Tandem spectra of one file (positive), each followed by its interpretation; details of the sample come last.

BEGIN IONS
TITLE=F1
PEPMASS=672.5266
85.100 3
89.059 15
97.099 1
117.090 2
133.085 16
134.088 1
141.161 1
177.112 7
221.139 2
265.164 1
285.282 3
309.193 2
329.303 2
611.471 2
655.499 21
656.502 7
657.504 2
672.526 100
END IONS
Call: Best ion formula, uncertain: C34H74NO11+. This scan alone may not settle the call. RT = 7.0 min.
Candidates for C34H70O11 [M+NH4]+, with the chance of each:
- CCCCCCCCCCCCCCOCCOCCOCCOCCOCCOCCOCCOCCOCCOCCO (0.15)
- other (0.85)

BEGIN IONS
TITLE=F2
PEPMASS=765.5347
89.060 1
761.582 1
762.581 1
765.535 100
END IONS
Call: The ion is C38H78NaO13+. Another ion of the same compound would help confirm this. RT = 7.0 min

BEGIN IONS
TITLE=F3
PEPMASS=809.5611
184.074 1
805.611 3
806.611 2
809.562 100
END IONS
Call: Best ion formula, uncertain: C40H82NaO14+. Another ion of the same compound would help confirm this. RT = 7.0 min

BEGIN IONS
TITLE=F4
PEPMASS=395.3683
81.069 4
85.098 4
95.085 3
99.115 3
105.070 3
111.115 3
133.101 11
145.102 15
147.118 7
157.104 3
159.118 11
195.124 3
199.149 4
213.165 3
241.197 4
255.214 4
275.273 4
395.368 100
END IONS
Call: The ion is C29H47+. This scan alone may not settle the call. RT = 6.9 min

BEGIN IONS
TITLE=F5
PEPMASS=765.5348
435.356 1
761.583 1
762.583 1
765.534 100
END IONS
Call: Best ion formula, uncertain: C38H78NaO13+. Another ion of the same compound would help confirm this. RT = 7.0 min

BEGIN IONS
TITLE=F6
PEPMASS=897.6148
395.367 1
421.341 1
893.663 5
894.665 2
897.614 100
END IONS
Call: Best ion formula, uncertain: C44H90NaO16+. Another ion of the same compound would help confirm this. RT = 7.0 min

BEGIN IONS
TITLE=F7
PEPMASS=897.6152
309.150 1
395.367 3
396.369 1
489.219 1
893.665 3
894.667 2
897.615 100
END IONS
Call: Best ion formula, uncertain: C44H90NaO16+. Another ion of the same compound would help confirm this. RT = 7.0 min

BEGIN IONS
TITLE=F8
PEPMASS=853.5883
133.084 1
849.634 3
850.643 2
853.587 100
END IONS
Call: Best ion formula, uncertain: C42H86NaO15+. Another ion of the same compound would help confirm this. RT = 7.0 min

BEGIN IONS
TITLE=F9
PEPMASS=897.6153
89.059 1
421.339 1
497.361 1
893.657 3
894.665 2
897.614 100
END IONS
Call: Best ion formula, uncertain: C44H90NaO16+. Another ion of the same compound would help confirm this. RT = 6.9 min

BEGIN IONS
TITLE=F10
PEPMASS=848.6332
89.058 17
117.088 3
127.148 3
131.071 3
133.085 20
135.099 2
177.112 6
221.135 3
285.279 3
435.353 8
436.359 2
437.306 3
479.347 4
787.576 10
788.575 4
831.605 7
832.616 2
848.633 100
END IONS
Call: Best ion formula, uncertain: C42H90NO15+. This scan alone may not settle the call. RT = 7.0 min

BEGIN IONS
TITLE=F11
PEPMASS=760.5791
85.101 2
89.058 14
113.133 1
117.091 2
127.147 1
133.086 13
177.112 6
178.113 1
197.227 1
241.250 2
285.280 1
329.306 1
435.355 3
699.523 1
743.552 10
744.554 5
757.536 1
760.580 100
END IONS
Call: The ion is C38H82NO13+. Class: Organooxygen compounds. RT = 7.0 min

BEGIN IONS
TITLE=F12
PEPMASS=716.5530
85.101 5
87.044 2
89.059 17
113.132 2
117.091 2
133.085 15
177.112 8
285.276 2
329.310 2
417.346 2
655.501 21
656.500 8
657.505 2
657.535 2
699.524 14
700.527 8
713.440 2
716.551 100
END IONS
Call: Best ion formula, uncertain: C36H78NO12+. This scan alone may not settle the call. RT = 7.0 min.
Candidates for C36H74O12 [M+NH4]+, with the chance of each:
- CCCCCCCCCCCCCCOCCOCCOCCOCCOCCOCCOCCOCCOCCOCCOCCO (0.14)
- other (0.86)

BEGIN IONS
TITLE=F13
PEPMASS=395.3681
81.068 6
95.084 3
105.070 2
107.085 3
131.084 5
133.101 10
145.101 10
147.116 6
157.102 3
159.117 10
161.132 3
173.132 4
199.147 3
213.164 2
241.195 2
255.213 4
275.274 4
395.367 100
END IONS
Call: Peaks explained: 159.117 C12H15+, 145.101 C11H13+, 133.101 C10H13+. Best ion formula, uncertain: C29H47+. RT = 6.9 min.
Candidates, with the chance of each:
- Ikshusterol, CCC(CCC(C)C1CCC2C3C(O)C=C4CC(O)CCC4(C)C3CCC12C)C(C)C as [M+H-2H2O]+ (0.19)
- Stigmast-4-ene-3,6-diol, CCC(CCC(C)C1CCC2C3CC(O)C4=CC(O)CCC4(C)C3CCC12C)C(C)C as [M+H-2H2O]+ (0.04)
- CCC(CCC(C)C1CCC2C3C=CC4=CC=CCC4(C)C3CCC12C)C(C)C as [M+H]+ (0.04)
- other (0.73)

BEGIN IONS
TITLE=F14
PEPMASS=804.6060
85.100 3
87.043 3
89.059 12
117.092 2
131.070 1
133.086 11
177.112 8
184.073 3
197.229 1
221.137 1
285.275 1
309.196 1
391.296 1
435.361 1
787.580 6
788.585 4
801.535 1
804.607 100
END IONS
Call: Ion C40H86NO14+, likely [M+NH4]+ of C40H82O14; structure open. This scan alone may not settle the call. RT = 7.0 min.
Candidates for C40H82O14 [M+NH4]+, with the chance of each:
- CCCCCCCCCCCCCCOCCOCCOCCOCCOCCOCCOCCOCCOCCOCCOCCOCCOCCO (0.23)
- other (0.77)

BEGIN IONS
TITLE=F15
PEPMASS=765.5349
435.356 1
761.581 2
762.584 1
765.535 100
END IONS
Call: Best ion formula, uncertain: C38H78NaO13+. Another ion of the same compound would help confirm this. RT = 7.0 min
